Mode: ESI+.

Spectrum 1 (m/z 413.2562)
133.0859; 0.091 (C6H13O3+)
151.0941; 0.366
195.1398; 0.026
271.2665; 0.022
333.2984; 1.000 (C19H41O4+ (loss of SO3))
334.3043; 0.144
335.3005; 0.028
411.3701; 0.038
ID: Tentatively 2-[2-(2-tridecoxyethoxy)ethoxy]ethyl hydrogen sulfate, CCCCCCCCCCCCCOCCOCCOCCOS(=O)(=O)O or a related isomer (C19H40O7S, [M+H]+). This scan alone may not settle the call. (p = 0.65). Retention time: 6.0 min.
Possible structures for C19H40O7S [M+H]+ (probability): 2-[2-(2-tridecoxyethoxy)ethoxy]ethyl hydrogen sulfate, CCCCCCCCCCCCCOCCOCCOCCOS(=O)(=O)O, p=65% | other, p=35%

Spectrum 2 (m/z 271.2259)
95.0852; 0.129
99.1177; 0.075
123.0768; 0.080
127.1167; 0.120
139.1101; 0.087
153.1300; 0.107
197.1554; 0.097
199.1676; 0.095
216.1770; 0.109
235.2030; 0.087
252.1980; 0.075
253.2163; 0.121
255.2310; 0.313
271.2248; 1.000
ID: Composition C16H31O3+; not identified further. Retention time: 6.0 min.

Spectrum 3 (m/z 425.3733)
133.0909; 0.022
322.3111; 1.000 (C21H40NO+)
323.3130; 0.230
324.3163; 0.024
383.1855; 0.022
425.3763; 0.280 (C25H49N2O3+ precursor)
ID: C25H49N2O3+; most likely C25H48N2O3 as [M+H]+. No structure assigned. This scan alone may not settle the call. (p = 0.90). Retention time: 6.0 min.
Possible structures (probability): CCCCCCCCC=CCCCCCCCC(=O)NCCC[N+](C)(C)CC(=O)[O-] as [M+H]+, p=34% | CCCCCCCCC=CCCCCCCCC(=O)NCCC[N+](C)(C)CC(=O)O as [M]+, p=17% | CCCCCCC=CCCCCCCCCCC(=O)NCCC[N+](C)(C)CC(=O)[O-] as [M+H]+, p=5% | other, p=44%

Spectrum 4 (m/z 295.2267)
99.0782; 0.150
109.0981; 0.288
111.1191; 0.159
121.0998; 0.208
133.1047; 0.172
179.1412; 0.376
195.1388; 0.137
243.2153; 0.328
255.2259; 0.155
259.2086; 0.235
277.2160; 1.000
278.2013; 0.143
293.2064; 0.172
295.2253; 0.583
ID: C18H31O3+; most likely C18H30O3 as [M+H]+. No structure assigned. Retention time: 6.0 min.

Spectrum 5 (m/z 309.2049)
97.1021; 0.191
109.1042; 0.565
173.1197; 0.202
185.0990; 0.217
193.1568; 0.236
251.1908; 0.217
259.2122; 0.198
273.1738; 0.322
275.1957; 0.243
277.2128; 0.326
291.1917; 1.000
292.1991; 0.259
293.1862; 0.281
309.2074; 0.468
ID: Ion formula probably C18H29O4+. This scan alone may not settle the call. Some main peaks are unassigned, so the spectrum may be mixed. Retention time: 6.0 min.

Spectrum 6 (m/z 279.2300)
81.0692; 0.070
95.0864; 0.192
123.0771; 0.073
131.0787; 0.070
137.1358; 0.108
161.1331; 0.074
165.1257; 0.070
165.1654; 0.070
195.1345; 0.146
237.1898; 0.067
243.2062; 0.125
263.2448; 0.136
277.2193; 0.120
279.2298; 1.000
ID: Ion formula probably C18H31O2+. Retention time: 6.1 min.

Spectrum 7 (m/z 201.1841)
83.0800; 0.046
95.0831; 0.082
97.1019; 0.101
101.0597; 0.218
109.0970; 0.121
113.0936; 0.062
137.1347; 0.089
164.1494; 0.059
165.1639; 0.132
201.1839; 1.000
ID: Composition C12H25O2+; not identified further. Retention time: 6.1 min.

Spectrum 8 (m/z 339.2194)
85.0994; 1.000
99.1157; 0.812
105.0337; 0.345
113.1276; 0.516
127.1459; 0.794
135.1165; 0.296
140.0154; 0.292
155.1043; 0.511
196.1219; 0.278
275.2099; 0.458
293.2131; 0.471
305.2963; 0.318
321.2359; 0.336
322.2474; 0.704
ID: Ion formula probably C16H35O5S+. Some main peaks are unassigned, so the spectrum may be mixed. Retention time: 6.1 min.

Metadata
Organism or sample type: Homo sapiens
MS platform: maXis
Preparation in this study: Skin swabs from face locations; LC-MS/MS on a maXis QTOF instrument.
Sample: time: day 14, 24 hours after use; material: facial skin swab; treatment: Colgate facial cleanser
Title: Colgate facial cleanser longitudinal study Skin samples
